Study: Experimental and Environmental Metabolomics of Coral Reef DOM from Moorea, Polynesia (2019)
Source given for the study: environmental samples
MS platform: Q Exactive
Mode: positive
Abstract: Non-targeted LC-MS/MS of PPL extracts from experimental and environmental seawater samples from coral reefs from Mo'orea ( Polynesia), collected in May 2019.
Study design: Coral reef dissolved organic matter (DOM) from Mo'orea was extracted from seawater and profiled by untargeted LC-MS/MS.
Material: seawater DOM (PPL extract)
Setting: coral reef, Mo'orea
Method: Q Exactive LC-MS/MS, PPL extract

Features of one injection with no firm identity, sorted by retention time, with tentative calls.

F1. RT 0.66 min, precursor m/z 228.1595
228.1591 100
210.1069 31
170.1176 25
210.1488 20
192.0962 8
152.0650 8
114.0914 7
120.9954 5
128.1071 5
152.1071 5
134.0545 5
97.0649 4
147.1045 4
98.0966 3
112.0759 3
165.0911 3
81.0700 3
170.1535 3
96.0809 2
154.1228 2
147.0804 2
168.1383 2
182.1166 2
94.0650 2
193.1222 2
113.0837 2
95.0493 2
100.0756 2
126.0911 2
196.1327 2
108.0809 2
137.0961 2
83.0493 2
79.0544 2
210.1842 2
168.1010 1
Tentative composition C12H22NO3+.
Peak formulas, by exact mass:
- 228.1591 C12H22NO3+ precursor
- 210.1488 C12H20NO2+ loss of H2O
- 196.1327 C11H18NO2+ loss of CH4O
- 193.1222 C12H17O2+ loss of H2O + NH3
- 170.1535 C10H20NO+ loss of C2H2O2
- 170.1176 C9H16NO2+ loss of C3H6O
- 168.1383 C10H18NO+ loss of C2H4O2
- 154.1228 C9H16NO+ loss of C3H6O2
- 152.1071 C9H14NO+ loss of C3H8O2
- 147.1045 C10H13N+•
- 147.0804 C10H11O+ loss of C2H11NO2
- 128.1071 C7H14NO+ loss of C5H8O2
- 126.0911 C7H12NO+ loss of C5H10O2
- 114.0914 C6H12NO+ loss of C6H10O2
- 112.0759 C6H10NO+ loss of C6H12O2
- 108.0809 C7H10N+ loss of C5H12O3
- 100.0756 C5H10NO+ loss of C7H12O2
- 98.0966 C6H12N+ loss of C6H10O3
- 97.0649 C6H9O+ loss of C6H13NO2
- 96.0809 C6H10N+ loss of C6H12O3
- 95.0493 C6H7O+ loss of C6H15NO2
- 94.0650 C6H8N+ loss of C6H14O3
- 83.0493 C5H7O+ loss of C7H15NO2
- 81.0700 C6H9+ loss of C6H13NO3
- 79.0544 C6H7+ loss of C6H15NO3

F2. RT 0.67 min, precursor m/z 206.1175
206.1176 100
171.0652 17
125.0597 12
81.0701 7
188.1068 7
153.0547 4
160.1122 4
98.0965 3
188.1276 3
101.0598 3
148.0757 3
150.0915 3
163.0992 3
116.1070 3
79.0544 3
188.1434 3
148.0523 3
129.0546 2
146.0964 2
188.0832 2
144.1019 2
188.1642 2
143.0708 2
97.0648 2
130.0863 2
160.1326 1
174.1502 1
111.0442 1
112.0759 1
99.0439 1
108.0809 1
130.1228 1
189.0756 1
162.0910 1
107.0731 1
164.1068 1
Tentative composition C12H16NO2+.
Peak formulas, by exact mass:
- 206.1176 C12H16NO2+ precursor
- 188.1068 C12H14NO+ loss of H2O
- 188.0832 C12H12O2+•
- 164.1068 C10H14NO+ loss of C2H2O
- 163.0992 C10H13NO+•
- 162.0910 C10H12NO+ loss of C2H4O
- 160.1122 C11H14N+ loss of CH2O2
- 150.0915 C9H12NO+ loss of C3H4O
- 148.0757 C9H10NO+ loss of C3H6O
- 148.0523 C9H8O2+•
- 146.0964 C10H12N+ loss of C2H4O2
- 130.0863 C6H12NO2+ loss of C6H4
- 112.0759 C6H10NO+ loss of C6H6O
- 111.0442 C6H7O2+ loss of C6H9N
- 108.0809 C7H10N+ loss of C5H6O2
- 101.0598 C5H9O2+ loss of C7H7N
- 99.0439 C5H7O2+ loss of C7H9N
- 98.0965 C6H12N+ loss of C6H4O2
- 97.0648 C6H9O+ loss of C6H7NO
- 81.0701 C6H9+ loss of C6H7NO2
- 79.0544 C6H7+ loss of C6H9NO2

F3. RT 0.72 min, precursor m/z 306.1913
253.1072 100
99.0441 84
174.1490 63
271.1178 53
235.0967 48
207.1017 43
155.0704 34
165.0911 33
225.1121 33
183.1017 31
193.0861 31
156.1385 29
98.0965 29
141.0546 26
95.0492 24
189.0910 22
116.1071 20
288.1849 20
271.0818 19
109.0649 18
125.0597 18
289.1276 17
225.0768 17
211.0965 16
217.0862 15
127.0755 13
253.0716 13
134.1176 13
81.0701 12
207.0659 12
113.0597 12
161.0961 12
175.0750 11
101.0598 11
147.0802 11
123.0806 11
The ion is C14H28NO6+.
Peak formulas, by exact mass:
- 225.1121 C12H17O4+ loss of C2H11NO2
- 211.0965 C11H15O4+ loss of C3H13NO2
- 207.1017 C12H15O3+ loss of C2H13NO3
- 193.0861 C11H13O3+ loss of C3H15NO3
- 189.0910 C12H13O2+ loss of C2H15NO4
- 175.0750 C11H11O2+ loss of C3H17NO4
- 174.1490 C9H20NO2+ loss of C5H8O4
- 161.0961 C11H13O+ loss of C3H15NO5
- 156.1385 C9H18NO+ loss of C5H10O5
- 155.0704 C8H11O3+ loss of C6H17NO3
- 147.0802 C10H11O+ loss of C4H17NO5
- 141.0546 C7H9O3+ loss of C7H19NO3
- 134.1176 C6H16NO2+ loss of C8H12O4
- 116.1071 C6H14NO+ loss of C8H14O5
- 113.0597 C6H9O2+ loss of C8H19NO4
- 109.0649 C7H9O+ loss of C7H19NO5
- 101.0598 C5H9O2+
- 99.0441 C5H7O2+
- 98.0965 C6H12N+
- 95.0492 C6H7O+
- 81.0701 C6H9+

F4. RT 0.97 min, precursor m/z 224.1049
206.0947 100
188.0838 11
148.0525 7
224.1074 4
Tentative composition C10H19KNO2+. Another ion of the same compound would help confirm this.
Peak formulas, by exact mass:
- 224.1074 C10H19KNO2+ precursor
- 206.0947 C10H17KNO+ loss of H2O
- 188.0838 C10H15KN+ loss of 2 H2O
- 148.0525 C7H11KN+ loss of C3H8O2

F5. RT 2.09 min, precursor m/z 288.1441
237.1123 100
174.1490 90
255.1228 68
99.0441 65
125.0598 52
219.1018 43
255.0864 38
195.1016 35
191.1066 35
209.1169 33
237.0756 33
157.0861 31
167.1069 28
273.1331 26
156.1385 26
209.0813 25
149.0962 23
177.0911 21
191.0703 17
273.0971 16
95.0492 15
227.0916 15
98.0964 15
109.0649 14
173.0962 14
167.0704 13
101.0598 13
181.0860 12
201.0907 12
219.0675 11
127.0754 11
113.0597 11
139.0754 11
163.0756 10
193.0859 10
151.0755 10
Tentative composition C13H22NO6+.
Peak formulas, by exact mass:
- 227.0916 C11H15O5+ loss of C2H7NO
- 209.1169 C12H17O3+ loss of CH5NO3
- 209.0813 C11H13O4+ loss of C2H9NO2
- 195.1016 C11H15O3+ loss of C2H7NO3
- 193.0859 C11H13O3+ loss of C2H9NO3
- 191.1066 C12H15O2+ loss of CH7NO4
- 191.0703 C11H11O3+ loss of C2H11NO3
- 181.0860 C10H13O3+ loss of C3H9NO3
- 177.0911 C11H13O2+ loss of C2H9NO4
- 174.1490 C9H20NO2+ loss of C4H2O4
- 173.0962 C12H13O+ loss of CH9NO5
- 167.0704 C9H11O3+ loss of C4H11NO3
- 163.0756 C10H11O2+ loss of C3H11NO4
- 157.0861 C8H13O3+ loss of C5H9NO3
- 156.1385 C9H18NO+ loss of C4H4O5
- 151.0755 C9H11O2+ loss of C4H11NO4
- 139.0754 C8H11O2+ loss of C5H11NO4
- 113.0597 C6H9O2+ loss of C7H13NO4
- 109.0649 C7H9O+ loss of C6H13NO5
- 101.0598 C5H9O2+ loss of C8H13NO4
- 99.0441 C5H7O2+ loss of C8H15NO4
- 98.0964 C6H12N+ loss of C7H10O6
- 95.0492 C6H7O+ loss of C7H15NO5

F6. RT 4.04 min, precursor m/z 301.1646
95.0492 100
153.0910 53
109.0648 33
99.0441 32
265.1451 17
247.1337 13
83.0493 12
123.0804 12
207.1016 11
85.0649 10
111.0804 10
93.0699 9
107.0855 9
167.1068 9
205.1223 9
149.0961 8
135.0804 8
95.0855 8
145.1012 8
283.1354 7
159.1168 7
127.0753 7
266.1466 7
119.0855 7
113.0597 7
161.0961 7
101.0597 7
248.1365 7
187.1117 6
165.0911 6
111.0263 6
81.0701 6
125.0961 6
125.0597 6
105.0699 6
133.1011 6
Likely formula C15H24O6 ([M+H]+, ion C15H25O6+).
Peak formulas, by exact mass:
- 247.1337 C15H19O3+ loss of 3 H2O
- 207.1016 C12H15O3+ loss of C3H10O3
- 205.1223 C13H17O2+ loss of C2H8O4
- 187.1117 C13H15O+ loss of C2H10O5
- 161.0961 C11H13O+ loss of C4H12O5
- 159.1168 C12H15+ loss of C3H10O6
- 119.0855 C9H11+ loss of C6H14O6
- 113.0597 C6H9O2+ loss of C9H16O4
- 111.0804 C7H11O+ loss of C8H14O5
- 109.0648 C7H9O+ loss of C8H16O5
- 107.0855 C8H11+ loss of C7H14O6
- 105.0699 C8H9+ loss of C7H16O6
- 101.0597 C5H9O2+
- 99.0441 C5H7O2+
- 95.0855 C7H11+
- 95.0492 C6H7O+
- 93.0699 C7H9+
- 85.0649 C5H9O+
- 83.0493 C5H7O+
- 81.0701 C6H9+

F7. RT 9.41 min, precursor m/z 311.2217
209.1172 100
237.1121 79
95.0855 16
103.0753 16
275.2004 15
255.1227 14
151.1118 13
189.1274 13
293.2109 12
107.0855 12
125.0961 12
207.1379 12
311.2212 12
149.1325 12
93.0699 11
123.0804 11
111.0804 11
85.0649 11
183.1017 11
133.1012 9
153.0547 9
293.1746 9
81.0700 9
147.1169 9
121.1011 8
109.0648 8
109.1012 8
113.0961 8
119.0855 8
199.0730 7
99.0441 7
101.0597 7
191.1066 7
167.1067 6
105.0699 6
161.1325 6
The ion is C18H31O4+. A better scan would help confirm this.
Peak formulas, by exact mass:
- 311.2212 C18H31O4+ precursor
- 293.2109 C18H29O3+ loss of H2O
- 275.2004 C18H27O2+ loss of 2 H2O
- 209.1172 C12H17O3+ loss of C6H14O
- 207.1379 C13H19O2+ loss of C5H12O2
- 183.1017 C10H15O3+ loss of C8H16O
- 161.1325 C12H17+ loss of C6H14O4
- 153.0547 C8H9O3+ loss of C10H22O
- 149.1325 C11H17+ loss of C7H14O4
- 119.0855 C9H11+ loss of C9H20O4
- 113.0961 C7H13O+ loss of C11H18O3
- 111.0804 C7H11O+
- 109.1012 C8H13+
- 109.0648 C7H9O+
- 107.0855 C8H11+
- 105.0699 C8H9+
- 103.0753 C5H11O2+
- 101.0597 C5H9O2+
- 99.0441 C5H7O2+
- 95.0855 C7H11+
- 93.0699 C7H9+
- 85.0649 C5H9O+
- 81.0700 C6H9+

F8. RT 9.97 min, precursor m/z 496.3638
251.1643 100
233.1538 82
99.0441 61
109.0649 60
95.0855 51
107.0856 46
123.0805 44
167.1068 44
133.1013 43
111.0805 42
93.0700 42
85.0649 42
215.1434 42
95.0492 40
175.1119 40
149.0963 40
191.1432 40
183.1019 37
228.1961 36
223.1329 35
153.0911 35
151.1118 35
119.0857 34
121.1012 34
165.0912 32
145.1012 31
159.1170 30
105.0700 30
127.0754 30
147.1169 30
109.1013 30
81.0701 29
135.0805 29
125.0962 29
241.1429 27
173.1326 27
Tentative composition C28H50NO6+.
Peak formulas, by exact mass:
- 251.1643 C15H23O3+
- 241.1429 C13H21O4+
- 233.1538 C15H21O2+
- 228.1961 C13H26NO2+
- 223.1329 C13H19O3+
- 215.1434 C15H19O+
- 191.1432 C13H19O+
- 183.1019 C10H15O3+
- 175.1119 C12H15O+
- 173.1326 C13H17+
- 159.1170 C12H15+
- 119.0857 C9H11+
- 111.0805 C7H11O+
- 109.1013 C8H13+
- 109.0649 C7H9O+
- 107.0856 C8H11+
- 105.0700 C8H9+
- 99.0441 C5H7O2+
- 95.0855 C7H11+
- 95.0492 C6H7O+
- 93.0700 C7H9+
- 85.0649 C5H9O+
- 81.0701 C6H9+

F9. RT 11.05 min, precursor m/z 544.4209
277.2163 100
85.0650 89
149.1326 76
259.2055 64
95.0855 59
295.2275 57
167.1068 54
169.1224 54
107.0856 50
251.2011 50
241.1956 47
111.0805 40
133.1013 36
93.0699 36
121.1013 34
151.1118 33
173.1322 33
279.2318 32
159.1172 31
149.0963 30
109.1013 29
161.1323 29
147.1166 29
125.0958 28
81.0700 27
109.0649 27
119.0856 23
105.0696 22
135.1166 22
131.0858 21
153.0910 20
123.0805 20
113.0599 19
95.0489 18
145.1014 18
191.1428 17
Tentative composition C30H58NO7+.
Peak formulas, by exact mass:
- 295.2275 C18H31O3+
- 279.2318 C18H31O2+
- 277.2163 C18H29O2+
- 259.2055 C18H27O+
- 251.2011 C16H27O2+
- 241.1956 C18H25+
- 191.1428 C13H19O+
- 173.1322 C13H17+
- 169.1224 C10H17O2+
- 161.1323 C12H17+
- 159.1172 C12H15+
- 149.1326 C11H17+
- 135.1166 C10H15+
- 119.0856 C9H11+
- 113.0599 C6H9O2+
- 111.0805 C7H11O+
- 109.1013 C8H13+
- 109.0649 C7H9O+
- 107.0856 C8H11+
- 105.0696 C8H9+
- 95.0855 C7H11+
- 95.0489 C6H7O+
- 93.0699 C7H9+
- 85.0650 C5H9O+
- 81.0700 C6H9+
